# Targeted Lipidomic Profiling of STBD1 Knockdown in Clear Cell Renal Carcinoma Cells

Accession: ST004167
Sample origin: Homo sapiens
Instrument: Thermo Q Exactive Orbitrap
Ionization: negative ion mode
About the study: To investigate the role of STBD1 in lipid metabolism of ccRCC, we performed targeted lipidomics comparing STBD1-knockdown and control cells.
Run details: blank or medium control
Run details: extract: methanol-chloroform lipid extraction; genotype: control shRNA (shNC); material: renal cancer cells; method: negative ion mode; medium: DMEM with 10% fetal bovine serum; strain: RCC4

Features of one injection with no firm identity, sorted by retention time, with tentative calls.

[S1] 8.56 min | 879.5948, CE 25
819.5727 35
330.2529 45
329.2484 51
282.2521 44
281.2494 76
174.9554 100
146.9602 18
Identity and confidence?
Ion formula C49H85NO10P-; adduct and structure open. What was isolated is the M+1 isotope of that ion.

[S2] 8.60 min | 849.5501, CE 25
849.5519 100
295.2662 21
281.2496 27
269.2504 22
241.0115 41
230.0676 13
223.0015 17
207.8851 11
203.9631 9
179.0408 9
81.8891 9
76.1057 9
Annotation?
Ion C44H82O13P-, likely [M-H]- of C44H83O13P; structure open.

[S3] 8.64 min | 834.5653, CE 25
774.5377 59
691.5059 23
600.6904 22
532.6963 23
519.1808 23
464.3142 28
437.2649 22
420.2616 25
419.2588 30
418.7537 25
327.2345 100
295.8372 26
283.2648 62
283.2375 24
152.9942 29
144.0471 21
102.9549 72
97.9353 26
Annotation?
Tentative composition C47H81NO9P-.

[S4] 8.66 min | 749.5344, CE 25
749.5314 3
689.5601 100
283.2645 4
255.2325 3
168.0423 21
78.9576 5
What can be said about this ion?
Tentative composition C43H75NO7P-. What was isolated is the M+1 isotope of that ion. The spectrum may be mixed.

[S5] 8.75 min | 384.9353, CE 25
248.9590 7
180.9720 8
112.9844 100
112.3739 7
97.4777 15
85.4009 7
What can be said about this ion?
Likely salt cluster ion: C6O6F9Na2-. (p = 0.96)

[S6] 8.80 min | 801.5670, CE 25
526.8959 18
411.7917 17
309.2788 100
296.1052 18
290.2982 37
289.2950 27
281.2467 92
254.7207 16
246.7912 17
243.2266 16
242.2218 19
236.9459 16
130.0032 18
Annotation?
Ion formula C44H82O10P-; adduct and structure open. This scan alone may not settle the call.

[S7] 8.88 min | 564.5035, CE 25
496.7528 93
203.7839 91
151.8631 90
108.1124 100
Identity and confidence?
Likely inorganic or metal-containing ion. (p = 0.65)

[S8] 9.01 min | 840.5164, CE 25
780.5533 21
772.5242 50
644.5966 16
581.1544 39
464.0240 16
437.0303 17
334.2032 15 C19H28NO4-
327.2332 100 C22H31O2-
303.2325 38 C20H31O2-
283.2423 38 C21H31-
269.2505 18
150.1710 21
Identity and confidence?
Probably PE O-40:8, C45H76NO7P, as [M-H+HCOONa]-. This ion alone may not settle the call. (p = 0.88)

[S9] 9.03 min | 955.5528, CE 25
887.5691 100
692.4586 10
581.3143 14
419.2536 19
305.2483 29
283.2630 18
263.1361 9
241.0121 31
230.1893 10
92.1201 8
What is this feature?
Tentative composition C48H85NaO15P-. This ion alone may not settle the call.

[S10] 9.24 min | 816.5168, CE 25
756.5519 16
748.5273 47
462.2988 4
436.2845 15 C28H38NO3-
418.2736 4
383.4395 3
333.8825 2
329.2489 100 C22H33O2-
303.2331 37 C20H31O2-
285.2567 5
283.7908 2
281.2488 29 C18H33O2-
279.2333 9 C18H31O2-
269.2473 4
267.2329 21 C17H31O2-
230.2752 3
149.0184 2
84.0634 2
What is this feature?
Probably PE O-38:6, C43H76NO7P, as [M-H+HCOONa]-. This ion alone may not settle the call. (p = 0.88)

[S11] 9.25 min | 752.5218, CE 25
702.5388 12
661.1743 9
410.8738 9
303.2328 100 C20H31O2-
275.0347 9
269.2485 43 C17H33O2-
253.2173 19 C16H29O2-
177.8680 10
111.1460 8
Identity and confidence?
Ion C42H75NO8P-, likely [M-H]- of C42H76NO8P; structure open. Likely class: Glycerophospholipids. This scan alone may not settle the call. (p = 0.91)

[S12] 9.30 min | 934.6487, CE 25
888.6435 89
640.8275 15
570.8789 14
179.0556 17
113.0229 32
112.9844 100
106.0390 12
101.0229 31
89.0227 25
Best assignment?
Ion formula C49H92NO15-; adduct and structure open. Some main peaks are unassigned, so the spectrum may be mixed.

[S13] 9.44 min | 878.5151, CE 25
878.5164 38 C45H76F3NO10P- (precursor)
818.5741 12
810.5251 100
607.4755 8
556.9440 10
546.2826 31
419.2571 17
406.4157 8
327.2332 16
283.2642 31 C18H35O2-
281.2495 16 C18H33O2-
278.8893 7
230.7902 8
152.9947 21
79.1033 8
Which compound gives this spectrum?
Tentatively the lipid PE 38:5 (C43H76NO8P, [M+CF3COO]-). This ion alone may not settle the call. (p = 0.61)

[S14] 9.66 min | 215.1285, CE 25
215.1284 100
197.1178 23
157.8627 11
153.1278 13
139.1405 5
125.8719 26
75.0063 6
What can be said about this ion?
Ion C11H19O4-, likely [M-H]- of C11H20O4; structure open.

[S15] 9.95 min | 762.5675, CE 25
702.5447 38 C39H77NO7P- (C2H4O2 lost)
650.1440 2
464.3138 6 C23H47NO6P-
442.0722 2
329.2486 6 C22H33O2-
301.2153 2
255.2328 100 C16H31O2-
253.2189 3
239.2388 2
227.2005 3
What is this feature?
Ion C41H81NO9P-, likely [M+HCOO]- of C40H80NO7P; structure open. (p = 0.90)

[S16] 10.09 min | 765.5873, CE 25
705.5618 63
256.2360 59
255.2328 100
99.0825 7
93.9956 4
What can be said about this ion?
Tentative composition C41H83NO9P-. What was isolated is the M+1 isotope of that ion.

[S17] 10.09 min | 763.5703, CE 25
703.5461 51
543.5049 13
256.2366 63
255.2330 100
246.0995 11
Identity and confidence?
Tentative composition C41H81NO9P-. What was isolated is the M+1 isotope of that ion.

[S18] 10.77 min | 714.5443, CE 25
714.5400 12 C40H77NO7P- (precursor)
281.2482 100 C18H33O2-
180.2915 5
167.5781 5
166.5477 5
159.1876 6
115.2147 6
97.4776 30
83.7936 6
79.2026 6
What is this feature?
Tentative composition C40H77NO7P-.

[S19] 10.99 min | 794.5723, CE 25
581.0190 32
580.9266 33
311.2950 37 C20H39O2-
303.2337 100 C20H31O2-
281.2493 19 C18H33O2-
Best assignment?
Ion formula C45H81NO8P-; adduct and structure open. Likely class: Glycerophospholipids. This scan alone may not settle the call. (p = 0.97)

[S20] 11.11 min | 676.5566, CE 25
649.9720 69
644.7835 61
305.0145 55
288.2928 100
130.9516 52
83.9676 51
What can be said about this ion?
Likely inorganic or metal-containing ion. (p = 0.65)

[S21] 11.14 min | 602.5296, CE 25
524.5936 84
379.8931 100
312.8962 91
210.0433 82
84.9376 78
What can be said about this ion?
Likely inorganic or metal-containing ion. (p = 0.65)

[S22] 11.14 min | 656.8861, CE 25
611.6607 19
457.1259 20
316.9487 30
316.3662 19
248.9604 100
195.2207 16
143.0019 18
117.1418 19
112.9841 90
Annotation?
Likely salt cluster ion: C10O10F15Na4-. (p = 0.60)

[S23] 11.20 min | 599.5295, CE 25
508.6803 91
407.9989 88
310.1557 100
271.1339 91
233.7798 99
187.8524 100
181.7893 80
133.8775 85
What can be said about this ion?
Likely inorganic or metal-containing ion. (p = 0.65)

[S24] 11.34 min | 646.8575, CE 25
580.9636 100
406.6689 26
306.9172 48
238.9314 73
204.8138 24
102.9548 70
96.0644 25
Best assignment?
Likely inorganic or metal-containing ion. (p = 0.65)

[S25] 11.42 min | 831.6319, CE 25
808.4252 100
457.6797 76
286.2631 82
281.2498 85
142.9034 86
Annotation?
Tentative composition C46H89NO9P-. What was isolated is the M+1 isotope of that ion.
